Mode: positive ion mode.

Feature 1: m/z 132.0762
53.9387 (160), 55.0278 (113, C2H3N2+ loss of C2H7NO2), 55.9345 (281), 56.0315 (59), 56.9438 (246), 57.9332 (44), 58.0652 (999, C3H8N+ loss of CH2N2O2), 59.0725 (48), 60.0798 (66, C3H10N+ loss of CN2O2), 63.0216 (61), 63.9986 (160), 72.9374 (243), 92.0263 (77), 117.0576 (45)
Best ion formula, uncertain: C4H10N3O2+. Estimated probability 0.58. Retention 0.4 min.

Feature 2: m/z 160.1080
55.0071 (522), 55.0176 (501, C3H3O+), 57.9223 (192), 58.0537 (999), 59.0630 (142), 60.0453 (292, C2H6NO+), 60.0693 (443), 61.0163 (330), 72.0452 (258, C3H6NO+ loss of C3H8N2O), 73.0167 (602), 84.9502 (266), 90.0420 (107), 100.8996 (238), 102.8995 (179)
Likely formula C6H13N3O2 ([M+H]+, ion C6H14N3O2+). A better scan would help confirm this. Estimated probability 0.74. Retention 0.4 min.
Chance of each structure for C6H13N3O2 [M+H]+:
- ethyl 3-(diaminomethylideneamino)propanoate, CCOC(=O)CCN=C(N)N 0.19
- other 0.81

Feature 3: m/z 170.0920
54.0214 (507), 55.0168 (999, C3H3O+), 56.0384 (392), 57.0076 (80), 57.0192 (118), 67.0171 (190, C4H3O+), 72.0310 (142), 72.0415 (102), 72.9263 (130), 73.0243 (256), 84.0639 (130), 89.0235 (106), 100.0328 (261), 111.0738 (143)
Likely formula C7H11N3O2 ([M+H]+, ion C7H12N3O2+). A better scan would help confirm this. Estimated probability 0.75. Retention 0.9 min.
Chance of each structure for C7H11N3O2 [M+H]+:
- ethyl 2-amino-3-methylimidazole-4-carboxylate, CCOC(=O)c1cnc(N)n1C 0.04
- aminozooanemonin, Cn1cc(CC(=O)[O-])[n+](C)c1N 0.03
- C=C1CN=C(NC2(OC)CO2)N1 0.03
- other 0.90

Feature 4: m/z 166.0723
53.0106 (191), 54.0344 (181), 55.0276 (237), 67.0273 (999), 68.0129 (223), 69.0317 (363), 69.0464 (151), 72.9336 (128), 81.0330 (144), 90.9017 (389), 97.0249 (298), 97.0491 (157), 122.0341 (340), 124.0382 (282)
Likely formula C6H7N5O ([M+H]+, ion C6H8N5O+). Much of the strong signal is not assigned to this ion. Retention 0.4 min.

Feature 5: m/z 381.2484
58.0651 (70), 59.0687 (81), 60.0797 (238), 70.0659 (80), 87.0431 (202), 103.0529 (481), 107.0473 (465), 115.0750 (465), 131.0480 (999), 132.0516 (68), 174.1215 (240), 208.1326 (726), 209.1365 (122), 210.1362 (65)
Small ions: 87.0431 C4H7O2+, 70.0659 C4H8N+, 60.0797 C3H10N+, 58.0651 C3H8N+. Retention 0.6 min.

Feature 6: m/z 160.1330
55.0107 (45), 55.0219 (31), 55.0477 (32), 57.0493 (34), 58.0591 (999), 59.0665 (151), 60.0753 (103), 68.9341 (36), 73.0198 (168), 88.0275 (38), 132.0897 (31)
Best ion formula, uncertain: C8H18NO2+. Much of the strong signal is not assigned to this ion. Retention 0.3 min.

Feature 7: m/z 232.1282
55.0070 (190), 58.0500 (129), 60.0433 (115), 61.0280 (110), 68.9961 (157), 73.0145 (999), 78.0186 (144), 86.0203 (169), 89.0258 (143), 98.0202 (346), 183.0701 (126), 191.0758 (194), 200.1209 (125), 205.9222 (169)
Small ions: 61.0280 C2H5O2+, 60.0433 C2H6NO+. Retention 1.0 min.

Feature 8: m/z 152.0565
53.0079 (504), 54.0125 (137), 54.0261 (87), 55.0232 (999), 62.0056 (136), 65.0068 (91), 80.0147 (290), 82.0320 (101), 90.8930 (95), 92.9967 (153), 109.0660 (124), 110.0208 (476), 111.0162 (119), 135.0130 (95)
Best ion formula, uncertain: C5H6N5O+. A better scan would help confirm this. Much of the strong signal is not assigned to this ion. Retention 0.4 min.

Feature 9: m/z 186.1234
53.0380 (107, C4H5+), 58.0658 (54, C3H8N+), 61.0107 (95), 63.9963 (96), 69.0545 (59), 70.0656 (999, C4H8N+), 71.0489 (139, C4H7O+), 71.0663 (90), 73.0259 (55), 77.0389 (125, C6H5+), 98.0605 (343, C5H8NO+ loss of C3H8N2O), 102.0454 (49), 114.0511 (51), 115.0532 (61)
Likely formula C8H15N3O2 ([M+H]+, ion C8H16N3O2+). Estimated probability 0.72. Retention 0.5 min.

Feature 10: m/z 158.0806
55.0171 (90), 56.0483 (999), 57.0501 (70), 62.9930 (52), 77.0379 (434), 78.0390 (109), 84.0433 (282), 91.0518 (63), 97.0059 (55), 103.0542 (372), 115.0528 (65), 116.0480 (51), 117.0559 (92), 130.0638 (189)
Small ions: 56.0483 C3H6N+, 55.0171 C3H3O+. Retention 0.8 min.

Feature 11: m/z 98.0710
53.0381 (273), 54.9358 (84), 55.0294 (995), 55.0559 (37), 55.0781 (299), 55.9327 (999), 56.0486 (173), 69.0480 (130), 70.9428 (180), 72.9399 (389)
Likely formula C4H7N3 ([M+H]+, ion C4H8N3+). Much of the strong signal is not assigned to this ion. Retention 0.5 min.

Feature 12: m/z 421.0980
70.0646 (144, C4H8N+), 98.0597 (114, C5H8NO+), 113.0699 (86, C5H9N2O+), 125.0708 (123, C6H9N2O+), 127.0878 (82, C6H11N2O+), 153.0658 (374, C7H9N2O2+), 155.0821 (999, C7H11N2O2+), 156.0796 (71, C11H10N+), 207.9756 (417, C9H7BrN+), 209.9734 (379), 247.9681 (73), 249.9670 (86), 362.0479 (78, C16H17BrN3O2+ loss of CH5N3), 364.0456 (119)
Tentatively 8,9-Dihydrobarettin, NC(N)=NCCCC1NC(=O)C(Cc2c[nH]c3cc(Br)ccc23)NC1=O or a related isomer (C17H21BrN6O2, [M+H]+). Estimated probability 0.52. Retention 1.0 min.
Chance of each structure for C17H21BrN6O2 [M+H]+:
- 8,9-Dihydrobarettin, NC(N)=NCCCC1NC(=O)C(Cc2c[nH]c3cc(Br)ccc23)NC1=O 0.43
- other 0.57

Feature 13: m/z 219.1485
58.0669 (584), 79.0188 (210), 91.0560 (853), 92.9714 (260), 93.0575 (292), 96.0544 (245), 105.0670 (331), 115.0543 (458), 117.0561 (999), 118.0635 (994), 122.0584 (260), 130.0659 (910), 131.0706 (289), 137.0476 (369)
Best ion formula, uncertain: C13H19N2O+. Much of the strong signal is not assigned to this ion. Retention 0.8 min.

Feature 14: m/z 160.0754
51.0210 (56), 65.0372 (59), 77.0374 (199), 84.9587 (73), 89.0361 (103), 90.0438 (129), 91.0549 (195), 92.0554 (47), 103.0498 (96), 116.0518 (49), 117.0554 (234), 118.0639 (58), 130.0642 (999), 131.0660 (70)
Candidate ion formulas, none certain: C10H10NO+ (score 0.87, explains 48%). Top candidate: [M+H]+ of C10H9NO. Under C10H10NO+: main product ions: 130.0642 C9H8N+, 118.0639 C8H8N+, 91.0549 C7H7+, 77.0374 C6H5+, 65.0372 C5H5+. Precursor loses CH2O to 130.0642. Retention 0.7 min.

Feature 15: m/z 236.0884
81.0453 (864, C4H5N2+), 82.0549 (236), 94.0405 (154, C4H4N3+), 96.0543 (347, C4H6N3+), 106.0401 (413, C5H4N3+), 108.0554 (178, C5H6N3+), 109.0375 (129), 121.0520 (706), 122.0345 (118, C5H4N3O+), 123.0676 (999), 133.0512 (472, C6H5N4+), 147.0276 (253), 149.0436 (203), 150.0824 (142)
Best ion formula, uncertain: C8H10N7O2+. Estimated probability 0.58. Retention 0.8 min.

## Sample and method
Source given for the study: Marine sponges, algae and tunicates
Study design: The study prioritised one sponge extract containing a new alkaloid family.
Material: marine sponge n-BuOH extract
Method: UPLC-QTOF MS/MS, Agilent 6545
Extract: n-BuOH partition of EtOH extract
Study: Marine Specimens Lab
Repository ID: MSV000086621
